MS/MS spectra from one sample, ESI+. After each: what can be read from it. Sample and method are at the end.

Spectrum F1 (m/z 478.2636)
126.0221,18 [C2H8NO3S+] 213.1265,10 [C15H17O+] 295.2276,15 [C18H31O3+] 335.2281,10 353.2426,21 418.2553,29 [C24H36NO5+ (loss of C2H4S)] 462.2521,17 464.2805,10 476.2574,11 478.2626,100 [precursor]
Annotation: The ion is C26H40NO5S+. Class: Steroids and steroid derivatives. A better scan would help confirm this. tR 5.3 min.

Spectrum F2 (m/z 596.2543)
126.0241,13 337.2560,22 338.2540,17 462.2696,100 463.2691,30 [C23H43O7S+] 480.2748,30 481.2793,13 498.2845,26 593.3397,27 594.3445,19
Annotation: Tentatively 3-Sulfocholyltaurine, CC(CCC(=O)NCCS(=O)(=O)O)C1CCC2C3C(O)CC4CC(OS(=O)(=O)O)CCC4(C)C3CC(O)C12C or a related isomer (C26H45NO10S2, [M+H]+). tR 5.3 min.
Possible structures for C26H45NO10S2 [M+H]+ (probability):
- 41% 3-Sulfocholyltaurine, CC(CCC(=O)NCCS(=O)(=O)O)C1CCC2C3C(O)CC4CC(OS(=O)(=O)O)CCC4(C)C3CC(O)C12C
- 7% CC(CCC(=O)NCCS(=O)(=O)O)C1CCC2C3C(OS(=O)(=O)O)CC4CC(O)CCC4(C)C3CC(O)C12C
- 52% something else

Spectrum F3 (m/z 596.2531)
126.0224,32 [C2H8NO3S+] 199.1438,16 299.1358,18 337.2530,16 462.2704,100 463.2702,35 [C23H43O7S+] 480.2809,38 498.2878,39 [C26H44NO6S+ (loss of H2O4S)] 593.3378,22 594.3430,29
Annotation: Tentative composition C26H46NO10S2+. tR 5.3 min.
Possible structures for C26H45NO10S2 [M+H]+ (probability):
- 20% 3-Sulfocholyltaurine, CC(CCC(=O)NCCS(=O)(=O)O)C1CCC2C3C(O)CC4CC(OS(=O)(=O)O)CCC4(C)C3CC(O)C12C
- 6% CC(CCC(=O)NCCS(=O)(=O)O)C1CCC2C3C(OS(=O)(=O)O)C(O)C4CC(O)CCC4(C)C3CCC12C
- 6% CC(CCC(=O)NCCS(=O)(=O)O)C1CCC2C3C(OS(=O)(=O)O)CC4CC(O)CCC4(C)C3CC(O)C12C
- 68% something else

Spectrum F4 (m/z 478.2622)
123.0560,8 126.0199,6 [C5H4NO3+] 143.0825,7 208.0636,8 [C7H14NO4S+] 335.2341,9 [C24H31O+] 342.1746,9 [C17H28NO4S+] 353.2449,11 [C24H33O2+] 418.2622,7 462.2553,7 478.2615,100 [precursor]
Annotation: Tentative composition C26H40NO5S+. A better scan would help confirm this. tR 5.3 min.

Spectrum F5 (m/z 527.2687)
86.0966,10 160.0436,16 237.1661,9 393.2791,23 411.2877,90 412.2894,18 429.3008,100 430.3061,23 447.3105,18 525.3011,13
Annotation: Mass differences fit SO3 to 447.3105. Low-mass fragments fit 86.0966 C5H12N+. tR 5.3 min.

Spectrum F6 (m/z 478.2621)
123.0547,12 126.0223,46 [C2H8NO3S+] 286.2134,21 330.2097,13 [C17H32NO3S+] 353.2420,13 418.2626,15 458.2541,20 461.2503,15 476.2570,13 478.2633,100 [precursor]
Annotation: The ion is C26H40NO5S+. A better scan would help confirm this. tR 5.3 min.

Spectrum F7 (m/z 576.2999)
126.0552,34 [C6H8NO2+] 138.0561,39 [C7H8NO2+] 144.0669,21 [C6H10NO3+] 186.0767,77 [C8H12NO4+] 204.0865,100 [C8H14NO5+] 211.1442,10 213.1246,14 215.1392,13 243.1375,13 [C16H19O2+] 574.3347,15
Annotation: Tentative composition C27H46NO12+. tR 5.3 min.

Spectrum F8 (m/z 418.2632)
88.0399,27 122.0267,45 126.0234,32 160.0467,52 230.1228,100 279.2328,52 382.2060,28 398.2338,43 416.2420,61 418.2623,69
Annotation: Tentative composition C21H40NO5S+. A better scan would help confirm this. tR 5.3 min.

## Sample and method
Organism or sample type: Mus musculus
MS platform: maXis
Preparation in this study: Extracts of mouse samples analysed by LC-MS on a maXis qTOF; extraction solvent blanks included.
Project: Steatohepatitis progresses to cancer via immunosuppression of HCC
